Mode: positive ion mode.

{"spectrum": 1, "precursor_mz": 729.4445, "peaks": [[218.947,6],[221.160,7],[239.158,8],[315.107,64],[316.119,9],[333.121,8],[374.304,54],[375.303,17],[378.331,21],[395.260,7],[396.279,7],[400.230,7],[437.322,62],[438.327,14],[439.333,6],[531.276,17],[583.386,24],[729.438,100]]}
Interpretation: Likely formula C36H66O13 ([M+Na]+, ion C36H66NaO13+). This scan alone may not settle the call. Retention 354 s.
Candidates for C36H66O13 [M+Na]+, with the chance of each: CCCCCCCCCC(CC(=O)O)OC(=O)CC(CCCCCCCCC)OC1OC(C)C(O)C(O)C1OC1OC(C)C(O)C(O)C1O (0.35); not listed (0.65)

{"spectrum": 2, "precursor_mz": 260.1665, "peaks": [[93.059,5],[94.064,4,"C6H8N+"],[130.065,4,"C9H8N+"],[133.056,5],[146.059,7,"C9H8NO+"],[147.068,16],[148.073,5],[159.075,4],[173.077,3],[175.061,53],[176.069,9,"C10H10NO2+ loss of C6H12"],[186.058,20],[188.064,13],[189.074,3],[196.075,3],[202.091,4],[256.122,4],[260.164,100,"precursor"]]}
Interpretation: Likely formula C16H21NO2 ([M+H]+, ion C16H22NO2+). Retention 358 s.
Candidates for C16H21NO2 [M+H]+, with the chance of each: 2-heptyl-3-hydroxy-4(1H)-Quinolone, CCCCCCCc1nc2ccccc2c(O)c1O (0.36); not listed (0.64)

{"spectrum": 3, "precursor_mz": 581.3691, "peaks": [[157.095,8],[177.109,5],[187.058,27,"C6H12NaO5+"],[226.961,5],[236.136,8],[239.164,29],[240.176,12],[265.177,6],[283.255,7],[286.178,8],[294.172,6],[340.332,6],[344.123,7],[384.208,7],[385.219,57],[435.310,51],[436.302,24],[581.367,100,"precursor"]]}
Interpretation: Likely formula C30H54O9 ([M+Na]+, ion C30H54NaO9+). Class: Fatty Acyls. This scan alone may not settle the call. Retention 366 s.
Candidates for C30H54O9 [M+Na]+, with the chance of each: CCCCCCCC=CC(CC(=O)O)OC(=O)CC(CCCCCCCCC)OC1OC(C)C(O)C(O)C1O (in silico) (0.12); CCCCCCC=CCCCC(CC(=O)OC(CCCCCCC)CC(=O)O)OC1OC(C)C(O)C(O)C1O (0.05); not listed (0.83)

{"spectrum": 4, "precursor_mz": 659.2920, "peaks": [[167.999,4],[189.157,4],[219.164,5],[221.131,6],[240.139,6],[288.207,4],[305.173,4],[323.180,4],[334.011,3],[345.247,4],[391.161,5],[409.219,4],[471.110,5,"C22H26NaO6P2+"],[659.287,100,"precursor"]]}
Interpretation: Tentative composition C33H50NaO8P2+. This ion alone may not settle the call. Retention 374 s.

{"spectrum": 5, "precursor_mz": 637.3085, "peaks": [[147.115,27],[156.042,6],[239.046,8],[260.996,8],[295.109,8],[337.024,59],[338.027,20],[393.088,32],[394.082,19,"C9H17N5NaO11+"],[469.129,14],[470.111,7],[525.177,17,"C15H30N6NaO13+"],[526.187,11],[581.245,100,"C19H38N6NaO13+ loss of C4H8"],[582.245,48],[583.251,7],[630.709,7],[637.309,23,"precursor"]]}
Interpretation: Tentative composition C23H46N6NaO13+. This scan alone may not settle the call. Retention 374 s.

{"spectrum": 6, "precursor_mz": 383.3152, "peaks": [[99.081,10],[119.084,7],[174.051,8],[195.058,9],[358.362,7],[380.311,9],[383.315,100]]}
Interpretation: Tentative composition C26H40NO+. What was isolated is the M+1 isotope of that ion. Retention 379 s.

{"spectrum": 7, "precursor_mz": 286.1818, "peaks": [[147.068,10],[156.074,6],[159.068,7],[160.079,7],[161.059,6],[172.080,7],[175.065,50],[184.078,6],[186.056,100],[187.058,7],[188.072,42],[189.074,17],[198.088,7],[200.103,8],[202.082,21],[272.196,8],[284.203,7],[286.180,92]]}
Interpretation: Likely calcium adduct ion: CaC15H29NNa+. Retention 381 s.

{"spectrum": 8, "precursor_mz": 583.3845, "peaks": [[211.124,5],[239.160,24,"C12H24NaO3+"],[240.161,10],[267.197,9,"C16H27O3+"],[268.195,6],[301.216,11],[321.235,6],[327.223,28],[339.163,6,"C14H27O9+"],[367.163,5],[385.219,61],[386.221,15],[413.253,15],[437.320,53,"C24H46NaO5+"],[438.332,11],[565.383,9],[581.385,7],[583.383,100,"precursor"]]}
Interpretation: Likely formula C30H56O9 ([M+Na]+, ion C30H56NaO9+). Class: Fatty Acyls. This scan alone may not settle the call. Retention 381 s.
Candidates for C30H56O9 [M+Na]+, with the chance of each: CCCCCCCCCC(CC(=O)O)OC(=O)CC(CCCCCCCCC)OC1OC(C)C(O)C(O)C1O (0.45); not listed (0.55)

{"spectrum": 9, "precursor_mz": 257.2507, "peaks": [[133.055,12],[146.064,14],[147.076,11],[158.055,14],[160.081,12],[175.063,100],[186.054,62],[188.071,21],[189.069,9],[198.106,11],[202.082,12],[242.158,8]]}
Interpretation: Tentative composition C16H33O2+. This scan alone may not settle the call. Some main peaks are unassigned, so the spectrum may be mixed. Retention 381 s.

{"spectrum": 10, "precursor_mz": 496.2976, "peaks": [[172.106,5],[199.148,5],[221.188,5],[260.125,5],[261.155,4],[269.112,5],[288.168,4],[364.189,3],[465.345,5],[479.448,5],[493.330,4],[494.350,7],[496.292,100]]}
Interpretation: Tentative composition C28H44NNaO3P+. This ion alone may not settle the call. Retention 390 s.

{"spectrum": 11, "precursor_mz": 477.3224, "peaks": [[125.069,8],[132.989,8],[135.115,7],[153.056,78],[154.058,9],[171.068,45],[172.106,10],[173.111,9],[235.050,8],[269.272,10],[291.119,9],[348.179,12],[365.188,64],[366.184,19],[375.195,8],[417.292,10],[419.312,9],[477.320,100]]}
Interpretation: Tentative composition C26H46NaO6+. This scan alone may not settle the call. Retention 415 s.

{"spectrum": 12, "precursor_mz": 468.4433, "peaks": [[96.090,10],[172.112,32],[195.129,11],[197.120,8],[246.142,7],[260.176,8],[267.256,7],[286.029,20],[288.258,8],[302.206,8],[311.291,36,"C20H39O2+"],[312.295,8],[328.331,16],[368.349,100,"C23H46NO2+"],[369.354,26],[377.184,8],[465.224,9],[468.448,33]]}
Interpretation: Tentatively CCCCCCCCCCCCCCCCCC(=O)OCCN1C(C)(C)CC(O)CC1(C)C or a related isomer (C29H57NO3, [M+H]+). Class: Fatty Acyls. This scan alone may not settle the call. Retention 416 s.
Candidates for C29H57NO3 [M+H]+, with the chance of each: CCCCCCCCCCCCCCCCCC(=O)OCCN1C(C)(C)CC(O)CC1(C)C (0.70); not listed (0.30)

{"spectrum": 13, "precursor_mz": 663.4579, "peaks": [[251.047,3],[327.079,10],[363.174,2],[383.135,52],[384.142,9],[439.202,52,"C26H32O4P+"],[440.207,13],[441.197,4],[495.266,100,"C30H40O4P+"],[496.264,33],[497.278,6,"C30H42O4P+"],[551.326,68,"C34H48O4P+"],[552.328,28],[553.338,6,"C34H50O4P+"],[607.389,41,"C38H56O4P+ loss of C4H8"],[608.392,13],[609.392,3],[663.462,5]]}
Interpretation: Tentative composition C42H64O4P+. This scan alone may not settle the call. Retention 425 s.
Candidates for C42H63O4P [M+H]+, with the chance of each: Tris(2,4-di-tert-butylphenyl)phosphate, CC(C)(C)c1ccc(OP(=O)(Oc2ccc(C(C)(C)C)cc2C(C)(C)C)Oc2ccc(C(C)(C)C)cc2C(C)(C)C)c(C(C)(C)C)c1 (0.33); not listed (0.67)

{"spectrum": 14, "precursor_mz": 680.4825, "peaks": [[307.124,9],[328.074,9],[383.146,27],[385.124,9],[439.202,57,"C26H32O4P+"],[440.201,16,"C25H31NO4P+"],[495.261,100,"C30H40O4P+"],[496.254,26],[497.266,17],[551.325,93,"C34H48O4P+"],[552.325,36,"C33H47NO4P+"],[553.338,11,"C34H50O4P+"],[607.385,84,"C38H56O4P+ loss of C4H11N"],[608.387,42],[663.464,35],[664.467,22],[677.455,10],[678.412,9]]}
Interpretation: Tentative composition C42H67NO4P+. Class: Organic phosphoric acids and derivatives. Retention 429 s.

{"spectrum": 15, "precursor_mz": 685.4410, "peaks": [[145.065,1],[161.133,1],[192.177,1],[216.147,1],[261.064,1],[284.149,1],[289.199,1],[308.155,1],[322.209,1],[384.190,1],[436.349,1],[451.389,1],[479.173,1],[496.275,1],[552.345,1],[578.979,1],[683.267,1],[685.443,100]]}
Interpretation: Tentative composition C42H63NaO4P+. This ion alone may not settle the call. Retention 437 s.

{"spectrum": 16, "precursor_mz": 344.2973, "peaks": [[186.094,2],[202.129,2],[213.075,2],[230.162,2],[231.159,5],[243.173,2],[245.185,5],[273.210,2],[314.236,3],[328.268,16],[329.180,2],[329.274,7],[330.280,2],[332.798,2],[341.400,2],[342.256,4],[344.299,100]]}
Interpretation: Tentative composition C23H38NO+. This scan alone may not settle the call. Retention 438 s.

{"spectrum": 17, "precursor_mz": 260.1662, "peaks": [[130.069,2],[140.011,3],[146.061,4,"C9H8NO+"],[147.067,9],[159.070,3],[162.055,2,"C9H8NO2+ loss of C7H14"],[173.077,2],[175.062,46],[176.066,11],[186.056,13],[187.103,3],[188.070,8,"C11H10NO2+ loss of C5H12"],[189.078,3],[201.078,3],[202.082,4],[233.889,3],[258.150,8],[260.165,100,"precursor"]]}
Interpretation: [M+H]+ of C16H21NO2; best candidate, uncertain: 2-heptyl-3-hydroxy-4(1H)-Quinolone, CCCCCCCc1nc2ccccc2c(O)c1O. Retention 441 s.
Candidates for C16H21NO2 [M+H]+, with the chance of each: 2-heptyl-3-hydroxy-4(1H)-Quinolone, CCCCCCCc1nc2ccccc2c(O)c1O (0.52); not listed (0.48)

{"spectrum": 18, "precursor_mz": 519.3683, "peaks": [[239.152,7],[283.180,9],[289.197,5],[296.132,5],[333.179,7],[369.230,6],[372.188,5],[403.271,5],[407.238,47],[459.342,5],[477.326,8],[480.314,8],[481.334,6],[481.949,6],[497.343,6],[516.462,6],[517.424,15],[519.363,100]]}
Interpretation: Tentative composition C29H52NaO6+. This scan alone may not settle the call. Retention 443 s.

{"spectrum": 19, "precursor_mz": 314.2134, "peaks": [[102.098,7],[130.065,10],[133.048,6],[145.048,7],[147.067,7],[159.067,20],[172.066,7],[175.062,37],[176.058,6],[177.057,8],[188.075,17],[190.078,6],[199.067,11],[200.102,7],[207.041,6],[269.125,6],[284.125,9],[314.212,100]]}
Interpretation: Tentative composition C20H28NO2+. Retention 444 s.

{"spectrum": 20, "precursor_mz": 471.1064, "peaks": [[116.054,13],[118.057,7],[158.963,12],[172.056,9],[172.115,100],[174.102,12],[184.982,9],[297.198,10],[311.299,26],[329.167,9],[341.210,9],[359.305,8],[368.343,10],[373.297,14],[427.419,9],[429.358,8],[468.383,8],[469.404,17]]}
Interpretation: Tentative composition C26H16N4NaO4+. This ion alone may not settle the call. Retention 452 s.

{"spectrum": 21, "precursor_mz": 553.3935, "peaks": [[263.196,6,"C15H28NaO2+"],[313.183,100],[314.186,16],[315.184,8],[550.633,5],[551.634,5],[553.392,16,"precursor"]]}
Interpretation: Likely formula C30H58O5S ([M+Na]+, ion C30H58NaO5S+). Retention 458 s.
Candidates for C30H58O5S [M+Na]+, with the chance of each: Didodecyl 3,3'-sulphinylbispropionate, CCCCCCCCCCCCOC(=O)CC[S+]([O-])CCC(=O)OCCCCCCCCCCCC (0.37); not listed (0.63)

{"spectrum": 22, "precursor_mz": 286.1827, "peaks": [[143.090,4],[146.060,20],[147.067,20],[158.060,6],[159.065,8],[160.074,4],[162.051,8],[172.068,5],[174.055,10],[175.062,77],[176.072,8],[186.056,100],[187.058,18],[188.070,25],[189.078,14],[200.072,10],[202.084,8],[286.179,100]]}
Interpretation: Likely calcium adduct ion: CaC15H29NNa+. Retention 466 s.

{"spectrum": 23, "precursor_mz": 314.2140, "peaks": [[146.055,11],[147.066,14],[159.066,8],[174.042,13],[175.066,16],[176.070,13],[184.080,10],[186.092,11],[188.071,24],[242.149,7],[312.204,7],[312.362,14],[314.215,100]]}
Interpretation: Tentative composition C20H28NO2+. Retention 473 s.

{"spectrum": 24, "precursor_mz": 575.4305, "peaks": [[155.089,3],[221.018,3],[243.987,2],[265.177,2],[270.193,3],[347.252,2,"C20H36NaO3+"],[351.172,9],[360.295,2],[379.802,2],[391.014,2],[411.104,3],[455.321,2],[463.300,18,"C25H44NaO6+"],[464.306,9],[465.314,4,"C25H46NaO6+"],[536.448,2],[573.398,2],[575.427,100,"precursor"]]}
Interpretation: Likely formula C33H60O6 ([M+Na]+, ion C33H60NaO6+). This scan alone may not settle the call. Retention 477 s.
Candidates for C33H60O6 [M+Na]+, with the chance of each: tris(2-ethylhexyl) cyclohexane-1,2,4-tricarboxylate, CCCCC(CC)COC(=O)C1CCC(C(=O)OCC(CC)CCCC)C(C(=O)OCC(CC)CCCC)C1 (0.19); tris(2-ethylhexyl) cyclohexane-1,3,5-tricarboxylate, CCCCC(CC)COC(=O)C1CC(C(=O)OCC(CC)CCCC)CC(C(=O)OCC(CC)CCCC)C1 (0.06); not listed (0.75)

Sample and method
Sample origin: Pseudomonas aeruginosa
MS platform: microTOF LC
Preparation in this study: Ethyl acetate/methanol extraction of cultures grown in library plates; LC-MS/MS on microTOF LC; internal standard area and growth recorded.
Extract: ethyl acetate/methanol
Genotype: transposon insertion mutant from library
Strain: PA14
Title: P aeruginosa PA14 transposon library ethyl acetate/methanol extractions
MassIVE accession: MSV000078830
